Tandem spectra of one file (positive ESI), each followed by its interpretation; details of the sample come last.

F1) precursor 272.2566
# HIGH
254.2484 [C16H32NO+ loss of H2O] 272.2578 [precursor]
# MID
255.2498
# LOW
118.0849
Call: C16H34NO2+; most likely C16H33NO2 as [M+H]+. No structure assigned. This scan alone may not settle the call. Confidence 0.90. Observed at 7.3 min.

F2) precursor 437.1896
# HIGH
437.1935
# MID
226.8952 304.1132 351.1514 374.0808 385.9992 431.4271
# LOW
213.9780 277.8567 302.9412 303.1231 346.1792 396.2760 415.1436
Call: Ion formula probably C24H30NaO6+. This ion alone may not settle the call. Observed at 8.0 min.

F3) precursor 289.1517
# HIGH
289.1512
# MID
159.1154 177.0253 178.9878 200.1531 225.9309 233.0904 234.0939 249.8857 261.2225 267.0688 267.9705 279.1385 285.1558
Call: Ion formula probably C12H27NaO4P+. This scan alone may not settle the call. Observed at 8.9 min.

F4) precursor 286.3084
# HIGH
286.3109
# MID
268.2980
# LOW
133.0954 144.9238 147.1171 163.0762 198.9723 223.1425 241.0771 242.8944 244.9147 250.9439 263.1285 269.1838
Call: Ion formula probably C18H40NO+. This scan alone may not settle the call. Observed at 9.1 min.

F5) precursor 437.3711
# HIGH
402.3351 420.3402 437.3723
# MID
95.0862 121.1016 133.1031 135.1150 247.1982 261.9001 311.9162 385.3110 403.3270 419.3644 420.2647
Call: Mass differences fit NH3 to 420.3402. Small ions: 121.1016 C9H13+, 95.0862 C7H11+. No confident formula. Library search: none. Observed at 9.3 min.

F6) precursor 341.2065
# HIGH
341.2084 [precursor]
# MID
105.0318 163.0732
# LOW
135.0033 [C5H4NaO3+] 187.0050 187.9806 206.9105 216.0616 253.8813 282.1760 289.9176 297.2182 [C19H30NaO+ loss of CO2] 305.2595 331.2215
Call: Ion formula probably C20H30NaO3+. This ion alone may not settle the call. Confidence 0.79. Observed at 9.7 min.

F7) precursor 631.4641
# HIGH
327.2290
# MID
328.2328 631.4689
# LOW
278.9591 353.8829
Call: Ion formula probably C40H64NaO4+. Confidence 0.72. Observed at 10.0 min.

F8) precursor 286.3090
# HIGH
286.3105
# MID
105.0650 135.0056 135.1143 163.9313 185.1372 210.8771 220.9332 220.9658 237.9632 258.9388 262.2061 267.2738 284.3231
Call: Ion formula probably C18H40NO+. This scan alone may not settle the call. Much of the strong signal is not assigned to this ion. Observed at 10.0 min.

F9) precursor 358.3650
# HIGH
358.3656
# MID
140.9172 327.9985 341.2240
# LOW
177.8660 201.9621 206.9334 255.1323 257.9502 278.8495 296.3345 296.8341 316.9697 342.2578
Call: Ion formula probably C22H48NO2+. This scan alone may not settle the call. Observed at 10.0 min.

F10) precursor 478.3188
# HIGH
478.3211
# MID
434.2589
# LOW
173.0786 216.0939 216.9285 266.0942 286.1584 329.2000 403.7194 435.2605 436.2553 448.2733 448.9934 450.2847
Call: Ion formula probably C33H40N3+. Observed at 10.1 min.

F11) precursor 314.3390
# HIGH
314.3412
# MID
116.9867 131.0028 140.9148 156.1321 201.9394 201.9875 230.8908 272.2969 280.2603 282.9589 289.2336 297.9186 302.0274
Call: Ion formula probably C20H44NO+. This scan alone may not settle the call. Much of the strong signal is not assigned to this ion. Observed at 10.1 min.

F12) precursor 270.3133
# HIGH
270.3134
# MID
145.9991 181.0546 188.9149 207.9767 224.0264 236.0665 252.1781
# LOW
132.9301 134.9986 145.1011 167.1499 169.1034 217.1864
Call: Ion formula probably C18H40N+. This scan alone may not settle the call. Observed at 10.2 min.

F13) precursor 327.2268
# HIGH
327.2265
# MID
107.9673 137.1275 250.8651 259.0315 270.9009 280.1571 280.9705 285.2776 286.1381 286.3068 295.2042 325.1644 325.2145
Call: Ion formula probably C20H32NaO2+. This ion alone may not settle the call. Observed at 10.3 min.

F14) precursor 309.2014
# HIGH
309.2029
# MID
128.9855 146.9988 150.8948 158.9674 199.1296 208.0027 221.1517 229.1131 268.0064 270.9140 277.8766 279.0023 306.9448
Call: Ion formula probably C16H30NaO4+. This scan alone may not settle the call. Observed at 10.6 min.

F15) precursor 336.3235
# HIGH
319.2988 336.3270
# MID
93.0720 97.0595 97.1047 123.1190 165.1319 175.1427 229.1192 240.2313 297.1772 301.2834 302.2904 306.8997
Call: Ion formula probably C22H42NO+. This scan alone may not settle the call. Much of the strong signal is not assigned to this ion. Observed at 10.8 min.

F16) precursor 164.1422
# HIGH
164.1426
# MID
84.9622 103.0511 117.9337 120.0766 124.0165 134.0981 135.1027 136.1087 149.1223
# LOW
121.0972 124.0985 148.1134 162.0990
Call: Ion formula probably C11H18N+. This scan alone may not settle the call. Observed at 10.8 min.

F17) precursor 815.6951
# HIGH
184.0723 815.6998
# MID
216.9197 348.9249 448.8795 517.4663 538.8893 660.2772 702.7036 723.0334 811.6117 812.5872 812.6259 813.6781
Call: Ion formula probably C47H96N2O6P+. This scan alone may not settle the call. Observed at 10.9 min.

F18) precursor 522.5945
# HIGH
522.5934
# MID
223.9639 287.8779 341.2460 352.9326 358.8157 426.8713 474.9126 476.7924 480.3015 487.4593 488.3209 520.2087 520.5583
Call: Ion formula probably C36H76N+. This scan alone may not settle the call. Observed at 11.5 min.

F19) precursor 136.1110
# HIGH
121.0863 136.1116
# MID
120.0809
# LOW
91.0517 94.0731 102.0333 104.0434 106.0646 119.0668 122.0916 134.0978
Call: Ion formula probably C9H14N+. This scan alone may not settle the call. Observed at 11.8 min.

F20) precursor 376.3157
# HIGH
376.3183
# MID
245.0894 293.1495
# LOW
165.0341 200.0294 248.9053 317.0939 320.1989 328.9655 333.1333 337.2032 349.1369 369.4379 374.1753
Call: Ion formula probably C22H43NNaO2+. This ion alone may not settle the call. Observed at 11.9 min.

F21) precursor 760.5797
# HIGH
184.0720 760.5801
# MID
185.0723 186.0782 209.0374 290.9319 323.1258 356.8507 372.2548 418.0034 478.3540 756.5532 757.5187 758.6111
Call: Ion formula probably C42H83NO8P+. This scan alone may not settle the call. Observed at 12.0 min.

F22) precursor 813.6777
# HIGH
184.0730 [C5H15NO4P+]
# MID
813.6856 [precursor]
# LOW
125.0000 [C2H6O4P+] 185.0754 264.2663 811.6646
Call: Likely the lipid SM 42:2;O2 (C47H93N2O6P, [M+H]+). This scan alone may not settle the call. Confidence 0.86. Observed at 12.0 min.

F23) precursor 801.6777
# HIGH
184.0720 [C5H15NO4P+]
# MID
129.0670 [C5H9N2O2+] 129.9844 185.0753 200.9538 207.1712 [C9H23N2O3+] 346.8648 379.0398 468.8776 543.3106 625.8009 716.8232 799.6755 801.6707
Call: A weak lead: SM 41:1;O2, C46H93N2O6P, [M+H]+. This scan alone may not settle the call. Confidence 0.61. Observed at 12.1 min.

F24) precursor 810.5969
# HIGH
184.0732
# MID
185.0766
# LOW
125.0011 [C2H6O4P+] 205.9128 239.2084 289.9078 332.9736 337.9419 658.7545 766.5951 767.5762 795.6705 807.5999 810.5975 [precursor]
Call: C46H85NO8P+; most likely C46H84NO8P as [M+H]+. No structure assigned. Class: Glycerophospholipids. Confidence 0.90. Observed at 12.2 min.

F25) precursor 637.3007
# HIGH
337.0241 637.3049 [precursor]
# MID
147.1176 [C11H15+] 393.0865 [C15H23O8P2+] 469.1176 [C21H27O8P2+] 525.1797 [C25H35O8P2+] 581.2393 [C29H43O8P2+ loss of C4H8] 582.2512
# LOW
141.0732 239.0499 260.9990 338.0274 394.0880 583.2508 [C29H45O8P2+ loss of C4H6]
Call: Ion formula probably C33H51O8P2+. Confidence 0.58. Observed at 12.2 min.
Candidates for C33H50O8P2 [M+H]+, with the chance of each: CC(C)(C)c1ccc(OP2(=O)OCC3(CO2)COP(=O)(Oc2ccc(C(C)(C)C)cc2C(C)(C)C)OC3)c(C(C)(C)C)c1, p=0.47; not listed, p=0.53

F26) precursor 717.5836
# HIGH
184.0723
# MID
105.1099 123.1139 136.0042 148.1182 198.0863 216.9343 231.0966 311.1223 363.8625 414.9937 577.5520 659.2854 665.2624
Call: A weak lead: SM 35:2;O2, C40H79N2O6P, [M+H]+. The selected precursor is its M+2 isotope peak. Confidence 0.56. Observed at 12.2 min.

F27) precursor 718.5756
# HIGH
184.0729 [C5H15NO4P+]
# MID
185.0777 218.0556 [C8H13NO4P+] 270.9745 294.8727 339.2601 421.9269 448.9723 551.0663 577.5508 [C38H73O3+] 578.5681 627.8984 660.2982 716.5832
Call: Ion formula probably C40H81NO7P+. Confidence 0.65. Observed at 12.3 min.

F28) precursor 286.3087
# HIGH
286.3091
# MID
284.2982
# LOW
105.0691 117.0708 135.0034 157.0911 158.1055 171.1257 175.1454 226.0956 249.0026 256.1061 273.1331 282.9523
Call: Ion formula probably C18H40NO+. This scan alone may not settle the call. Observed at 12.3 min.

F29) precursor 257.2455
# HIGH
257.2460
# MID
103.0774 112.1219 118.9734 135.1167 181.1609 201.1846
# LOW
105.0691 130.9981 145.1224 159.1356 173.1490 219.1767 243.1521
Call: Ion formula probably C16H33O2+. This scan alone may not settle the call. Observed at 12.4 min.

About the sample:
Organism or sample type: Actinomyces bovis
Acquired on: maXis
Preparation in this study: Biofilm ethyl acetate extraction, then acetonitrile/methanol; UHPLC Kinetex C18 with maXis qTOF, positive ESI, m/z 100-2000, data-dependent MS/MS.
Material: biofilm extract
Project: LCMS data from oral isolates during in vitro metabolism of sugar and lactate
Keywords: oral bacteria
MassIVE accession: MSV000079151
